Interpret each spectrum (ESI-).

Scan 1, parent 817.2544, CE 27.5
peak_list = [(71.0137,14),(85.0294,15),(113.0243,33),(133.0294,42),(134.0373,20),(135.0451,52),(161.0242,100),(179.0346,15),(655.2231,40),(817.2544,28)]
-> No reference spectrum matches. No confident formula. Fragments with one fitting formula: 113.0243 C5H5O3-, 85.0294 C4H5O2-, 71.0137 C3H3O2-.

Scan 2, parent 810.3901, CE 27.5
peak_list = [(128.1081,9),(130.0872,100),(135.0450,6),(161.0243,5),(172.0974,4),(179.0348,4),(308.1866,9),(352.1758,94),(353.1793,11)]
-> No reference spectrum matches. No confident formula. Fragments with one fitting formula: 130.0872 C6H12NO2-, 128.1081 C7H14NO-.

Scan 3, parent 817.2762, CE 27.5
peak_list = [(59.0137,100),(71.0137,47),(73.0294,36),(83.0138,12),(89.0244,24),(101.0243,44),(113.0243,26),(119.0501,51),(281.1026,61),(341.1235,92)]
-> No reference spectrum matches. No confident formula. Fragments with one fitting formula: 119.0501 C8H7O-, 113.0243 C5H5O3-, 101.0243 C4H5O3-, 89.0244 C3H5O3-, 83.0138 C4H3O2-, 73.0294 C3H5O2-, 71.0137 C3H3O2-, 59.0137 C2H3O2-.

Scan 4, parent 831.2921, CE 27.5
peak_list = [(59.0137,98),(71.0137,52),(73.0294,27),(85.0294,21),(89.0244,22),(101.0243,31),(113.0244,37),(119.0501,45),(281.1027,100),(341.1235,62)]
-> Tentative composition C37H51O21-.
Peak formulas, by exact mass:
  m/z 119.0501 C8H7O-
  m/z 113.0244 C5H5O3-
  m/z 101.0243 C4H5O3-
  m/z 89.0244 C3H5O3-
  m/z 85.0294 C4H5O2-
  m/z 73.0294 C3H5O2-
  m/z 71.0137 C3H3O2-
  m/z 59.0137 C2H3O2-

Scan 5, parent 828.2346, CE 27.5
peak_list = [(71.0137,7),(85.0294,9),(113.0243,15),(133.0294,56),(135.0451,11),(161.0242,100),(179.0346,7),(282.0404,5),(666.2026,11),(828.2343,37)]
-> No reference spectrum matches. No confident formula. Fragments with one fitting formula: 113.0243 C5H5O3-, 85.0294 C4H5O2-, 71.0137 C3H3O2-.

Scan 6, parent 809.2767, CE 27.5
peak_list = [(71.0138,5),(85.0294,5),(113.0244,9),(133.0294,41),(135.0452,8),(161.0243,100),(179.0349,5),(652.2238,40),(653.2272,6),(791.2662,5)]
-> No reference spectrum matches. No confident formula. Fragments with one fitting formula: 113.0244 C5H5O3-, 71.0138 C3H3O2-.

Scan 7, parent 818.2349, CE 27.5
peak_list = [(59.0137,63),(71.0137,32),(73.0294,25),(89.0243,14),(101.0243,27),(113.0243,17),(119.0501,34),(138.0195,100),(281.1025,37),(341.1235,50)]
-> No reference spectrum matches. No confident formula. Fragments with one fitting formula: 138.0195 C6H4NO3-, 119.0501 C8H7O-, 113.0243 C5H5O3-, 101.0243 C4H5O3-, 89.0243 C3H5O3-, 73.0294 C3H5O2-, 71.0137 C3H3O2-, 59.0137 C2H3O2-.

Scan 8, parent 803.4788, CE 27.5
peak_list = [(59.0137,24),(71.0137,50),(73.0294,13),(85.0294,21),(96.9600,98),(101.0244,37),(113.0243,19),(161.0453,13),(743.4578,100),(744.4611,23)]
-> Tentative composition C41H71O15-.

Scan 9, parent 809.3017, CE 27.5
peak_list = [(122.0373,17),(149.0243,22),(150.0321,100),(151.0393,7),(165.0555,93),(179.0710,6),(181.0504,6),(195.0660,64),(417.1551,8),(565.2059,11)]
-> Tentatively COc1cc(C(O)C(CO)Oc2c(OC)cc(C3OCC4C(c5cc(OC)c(OC(CO)C(O)c6ccc(O)c(OC)c6)c(OC)c5)OCC34)cc2OC)ccc1O or a related isomer (C42H50O16, [M-H]-).
Peak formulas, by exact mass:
  m/z 417.1551 C22H25O8-
  m/z 195.0660 C10H11O4-
  m/z 181.0504 C9H9O4-
  m/z 179.0710 C10H11O3-
  m/z 165.0555 C9H9O3-
  m/z 150.0321 C8H6O3-•
  m/z 149.0243 C8H5O3-
  m/z 122.0373 C7H6O2-•
Structure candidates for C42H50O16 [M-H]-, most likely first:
  COc1cc(C(O)C(CO)Oc2c(OC)cc(C3OCC4C(c5cc(OC)c(OC(CO)C(O)c6ccc(O)c(OC)c6)c(OC)c5)OCC34)cc2OC)ccc1O 0.17
  COc1cc(C(O)C(CO)Oc2ccc(C(O)C(CO)Oc3c(OC)cc(C4OCC5C(c6cc(OC)c(O)c(OC)c6)OCC45)cc3OC)cc2OC)ccc1O 0.08
  COc1cc(C(O)C(CO)Oc2c(OC)cc(C3OCC4C(c5cc(OC)c(OC(CO)C(O)c6cccc(O)c6OC)c(OC)c5)OCC34)cc2OC)ccc1O 0.03
  none of these 0.72

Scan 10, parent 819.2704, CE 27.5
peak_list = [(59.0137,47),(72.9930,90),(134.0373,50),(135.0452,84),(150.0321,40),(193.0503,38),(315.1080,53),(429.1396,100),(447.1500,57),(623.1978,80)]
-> C39H47O19-; most likely C39H48O19 as [M-H]-. No structure assigned.
Peak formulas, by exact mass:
  m/z 623.1978 C29H35O15- (loss of C10H12O4)
  m/z 193.0503 C10H9O4-
  m/z 150.0321 C8H6O3-•
  m/z 135.0452 C8H7O2-
  m/z 134.0373 C8H6O2-•
  m/z 72.9930 C2HO3-
  m/z 59.0137 C2H3O2-

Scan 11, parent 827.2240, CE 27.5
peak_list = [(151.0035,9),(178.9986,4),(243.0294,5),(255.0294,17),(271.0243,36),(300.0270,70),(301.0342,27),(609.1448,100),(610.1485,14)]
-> Composition C36H43O22-; not identified further.

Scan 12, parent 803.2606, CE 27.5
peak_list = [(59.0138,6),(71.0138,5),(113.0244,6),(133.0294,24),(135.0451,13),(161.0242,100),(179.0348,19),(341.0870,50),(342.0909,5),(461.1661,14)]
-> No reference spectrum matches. No confident formula. Fragments with one fitting formula: 113.0244 C5H5O3-, 59.0138 C2H3O2-.

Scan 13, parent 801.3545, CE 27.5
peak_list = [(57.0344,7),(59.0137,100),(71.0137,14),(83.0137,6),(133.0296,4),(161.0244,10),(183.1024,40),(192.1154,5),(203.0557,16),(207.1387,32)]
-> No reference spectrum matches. No confident formula. Fragments with one fitting formula: 83.0137 C4H3O2-, 71.0137 C3H3O2-, 59.0137 C2H3O2-, 57.0344 C3H5O-.

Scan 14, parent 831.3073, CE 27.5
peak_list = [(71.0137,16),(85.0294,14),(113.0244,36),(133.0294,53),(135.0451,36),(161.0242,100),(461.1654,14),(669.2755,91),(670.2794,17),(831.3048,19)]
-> Tentative composition C41H51O18-.
Peak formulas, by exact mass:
  m/z 831.3048 C41H51O18- (precursor)
  m/z 161.0242 C9H5O3-
  m/z 135.0451 C8H7O2-
  m/z 133.0294 C8H5O2-
  m/z 113.0244 C5H5O3-
  m/z 85.0294 C4H5O2-
  m/z 71.0137 C3H3O2-

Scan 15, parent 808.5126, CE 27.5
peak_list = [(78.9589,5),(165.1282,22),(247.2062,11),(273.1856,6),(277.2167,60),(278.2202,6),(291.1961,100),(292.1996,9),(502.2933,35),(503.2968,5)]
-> Tentative composition C44H75NO10P-.

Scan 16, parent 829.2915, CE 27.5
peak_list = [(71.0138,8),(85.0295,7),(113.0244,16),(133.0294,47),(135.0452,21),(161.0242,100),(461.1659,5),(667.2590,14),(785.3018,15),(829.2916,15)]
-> Tentative composition C41H49O18-.
Peak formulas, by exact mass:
  m/z 829.2916 C41H49O18- (precursor)
  m/z 785.3018 C40H49O16- (loss of CO2)
  m/z 161.0242 C9H5O3-
  m/z 135.0452 C8H7O2-
  m/z 133.0294 C8H5O2-
  m/z 113.0244 C5H5O3-
  m/z 85.0295 C4H5O2-
  m/z 71.0138 C3H3O2-

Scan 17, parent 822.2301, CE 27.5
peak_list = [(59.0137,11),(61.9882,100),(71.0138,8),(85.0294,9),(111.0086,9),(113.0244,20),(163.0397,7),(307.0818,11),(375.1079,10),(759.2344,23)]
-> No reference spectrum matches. No confident formula. Fragments with one fitting formula: 113.0244 C5H5O3-, 111.0086 C5H3O3-, 85.0294 C4H5O2-, 71.0138 C3H3O2-, 59.0137 C2H3O2-.

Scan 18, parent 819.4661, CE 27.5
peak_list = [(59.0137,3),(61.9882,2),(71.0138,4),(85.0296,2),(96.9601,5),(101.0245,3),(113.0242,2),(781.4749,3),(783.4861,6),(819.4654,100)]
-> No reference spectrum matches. No confident formula. Fragments with one fitting formula: 113.0242 C5H5O3-, 101.0245 C4H5O3-, 85.0296 C4H5O2-, 71.0138 C3H3O2-, 59.0137 C2H3O2-.

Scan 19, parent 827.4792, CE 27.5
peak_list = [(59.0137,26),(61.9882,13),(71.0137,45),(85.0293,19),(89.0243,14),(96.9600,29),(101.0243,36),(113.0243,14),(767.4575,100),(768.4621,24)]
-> Tentative composition C43H71O15-.
Peak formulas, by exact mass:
  m/z 113.0243 C5H5O3-
  m/z 101.0243 C4H5O3-
  m/z 89.0243 C3H5O3-
  m/z 85.0293 C4H5O2-
  m/z 71.0137 C3H3O2-
  m/z 59.0137 C2H3O2-

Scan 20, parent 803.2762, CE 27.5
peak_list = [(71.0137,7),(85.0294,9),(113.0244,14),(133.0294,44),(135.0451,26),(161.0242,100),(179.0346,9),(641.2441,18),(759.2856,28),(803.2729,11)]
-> Tentative composition C39H47O18-.
Peak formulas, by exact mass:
  m/z 803.2729 C39H47O18- (precursor)
  m/z 179.0346 C9H7O4-
  m/z 161.0242 C9H5O3-
  m/z 135.0451 C8H7O2-
  m/z 133.0294 C8H5O2-
  m/z 113.0244 C5H5O3-
  m/z 85.0294 C4H5O2-
  m/z 71.0137 C3H3O2-

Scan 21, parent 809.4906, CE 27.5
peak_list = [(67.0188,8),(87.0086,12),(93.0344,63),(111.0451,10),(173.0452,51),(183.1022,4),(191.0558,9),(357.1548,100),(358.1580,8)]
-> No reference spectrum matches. No confident formula. Fragments with one fitting formula: 111.0451 C6H7O2-, 93.0344 C6H5O-, 87.0086 C3H3O3-, 67.0188 C4H3O-.

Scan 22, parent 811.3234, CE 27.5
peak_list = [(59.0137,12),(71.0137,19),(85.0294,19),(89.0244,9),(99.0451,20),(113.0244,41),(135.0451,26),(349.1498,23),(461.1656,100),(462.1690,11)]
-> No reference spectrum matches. No confident formula. Fragments with one fitting formula: 113.0244 C5H5O3-, 99.0451 C5H7O2-, 89.0244 C3H5O3-, 85.0294 C4H5O2-, 71.0137 C3H3O2-, 59.0137 C2H3O2-.

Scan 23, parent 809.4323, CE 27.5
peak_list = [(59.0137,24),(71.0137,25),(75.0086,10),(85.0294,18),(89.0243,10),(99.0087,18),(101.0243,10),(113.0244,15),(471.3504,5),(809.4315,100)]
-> Tentatively CC1(C)CCC2(C(=O)O)CCC3(C)C(=CCC4C5(C)CCC(OC6OC(CO)C(O)C(O)C6OC6OC(C(=O)OO)C(O)C(O)C6O)C(C)(C)C5CCC43C)C2C1 or a related isomer (C42H66O15, [M-H]-). Class: Prenol lipids.
Peak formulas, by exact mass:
  m/z 809.4315 C42H65O15- (precursor)
  m/z 471.3504 C30H47O4-
  m/z 113.0244 C5H5O3-
  m/z 101.0243 C4H5O3-
  m/z 99.0087 C4H3O3-
  m/z 89.0243 C3H5O3-
  m/z 85.0294 C4H5O2-
  m/z 75.0086 C2H3O3-
  m/z 71.0137 C3H3O2-
  m/z 59.0137 C2H3O2-

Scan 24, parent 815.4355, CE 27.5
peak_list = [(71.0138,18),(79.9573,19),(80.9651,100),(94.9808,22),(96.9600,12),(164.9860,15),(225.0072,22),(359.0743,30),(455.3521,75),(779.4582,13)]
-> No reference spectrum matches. No confident formula. Fragments with one fitting formula: 71.0138 C3H3O2-.

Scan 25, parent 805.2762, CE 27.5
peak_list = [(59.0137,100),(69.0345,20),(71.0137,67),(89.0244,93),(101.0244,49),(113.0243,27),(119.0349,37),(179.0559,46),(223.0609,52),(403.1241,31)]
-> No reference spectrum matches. No confident formula. Fragments with one fitting formula: 113.0243 C5H5O3-, 101.0244 C4H5O3-, 89.0244 C3H5O3-, 71.0137 C3H3O2-, 69.0345 C4H5O-, 59.0137 C2H3O2-.

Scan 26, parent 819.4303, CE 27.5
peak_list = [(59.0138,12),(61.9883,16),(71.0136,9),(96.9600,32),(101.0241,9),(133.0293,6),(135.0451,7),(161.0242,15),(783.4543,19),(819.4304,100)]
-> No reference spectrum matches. No confident formula. Neutral losses: HCl to 783.4543. Fragments with one fitting formula: 101.0241 C4H5O3-, 71.0136 C3H3O2-, 59.0138 C2H3O2-.

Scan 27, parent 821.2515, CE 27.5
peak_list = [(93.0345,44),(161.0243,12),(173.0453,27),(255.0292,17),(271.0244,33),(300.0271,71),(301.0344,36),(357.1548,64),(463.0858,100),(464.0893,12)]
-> Composition C38H45O20-; not identified further.

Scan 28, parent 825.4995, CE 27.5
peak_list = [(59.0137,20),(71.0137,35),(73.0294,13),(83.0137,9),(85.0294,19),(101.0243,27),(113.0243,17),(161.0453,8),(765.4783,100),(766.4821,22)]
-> Tentative composition C44H73O14-.
Peak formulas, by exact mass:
  m/z 161.0453 C6H9O5-
  m/z 113.0243 C5H5O3-
  m/z 101.0243 C4H5O3-
  m/z 85.0294 C4H5O2-
  m/z 83.0137 C4H3O2-
  m/z 73.0294 C3H5O2-
  m/z 71.0137 C3H3O2-
  m/z 59.0137 C2H3O2-

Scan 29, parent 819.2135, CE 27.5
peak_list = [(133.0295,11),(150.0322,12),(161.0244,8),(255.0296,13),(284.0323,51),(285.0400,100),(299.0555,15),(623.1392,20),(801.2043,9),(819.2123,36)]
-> Tentative composition C41H39O18-.

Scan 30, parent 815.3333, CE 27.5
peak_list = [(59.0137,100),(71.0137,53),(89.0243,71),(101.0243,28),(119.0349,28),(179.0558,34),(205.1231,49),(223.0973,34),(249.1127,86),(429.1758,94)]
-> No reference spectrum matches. No confident formula. Fragments with one fitting formula: 101.0243 C4H5O3-, 89.0243 C3H5O3-, 71.0137 C3H3O2-, 59.0137 C2H3O2-.

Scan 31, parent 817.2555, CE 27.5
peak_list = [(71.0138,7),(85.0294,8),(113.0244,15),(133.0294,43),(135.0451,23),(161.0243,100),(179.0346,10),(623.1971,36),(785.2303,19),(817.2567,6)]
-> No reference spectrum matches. No confident formula. Neutral losses: CH4O to 785.2303. Fragments with one fitting formula: 113.0244 C5H5O3-, 85.0294 C4H5O2-, 71.0138 C3H3O2-.

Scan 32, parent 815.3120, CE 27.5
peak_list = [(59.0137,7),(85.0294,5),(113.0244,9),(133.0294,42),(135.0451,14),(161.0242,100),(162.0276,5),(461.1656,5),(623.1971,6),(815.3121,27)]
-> Tentative composition C41H51O17-.
Peak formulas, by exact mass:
  m/z 815.3121 C41H51O17- (precursor)
  m/z 161.0242 C9H5O3-
  m/z 135.0451 C8H7O2-
  m/z 133.0294 C8H5O2-
  m/z 113.0244 C5H5O3-
  m/z 85.0294 C4H5O2-
  m/z 59.0137 C2H3O2-

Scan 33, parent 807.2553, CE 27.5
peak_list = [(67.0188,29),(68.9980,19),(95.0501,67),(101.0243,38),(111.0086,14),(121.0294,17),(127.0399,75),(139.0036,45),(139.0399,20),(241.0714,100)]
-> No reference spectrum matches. No confident formula. Fragments with one fitting formula: 127.0399 C6H7O3-, 121.0294 C7H5O2-, 111.0086 C5H3O3-, 101.0243 C4H5O3-, 95.0501 C6H7O-, 67.0188 C4H3O-.

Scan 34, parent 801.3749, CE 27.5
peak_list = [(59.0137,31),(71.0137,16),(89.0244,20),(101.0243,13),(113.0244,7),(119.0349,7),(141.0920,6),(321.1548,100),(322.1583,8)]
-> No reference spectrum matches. No confident formula. Fragments with one fitting formula: 141.0920 C8H13O2-, 113.0244 C5H5O3-, 101.0243 C4H5O3-, 89.0244 C3H5O3-, 71.0137 C3H3O2-, 59.0137 C2H3O2-.

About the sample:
Organism listed for the study: Osmanthus fragrans
Mass spectrometer: Q Exactive
Project: Reference metabolome of Osmanthus fragrans, several tissues, redundant spectra removed
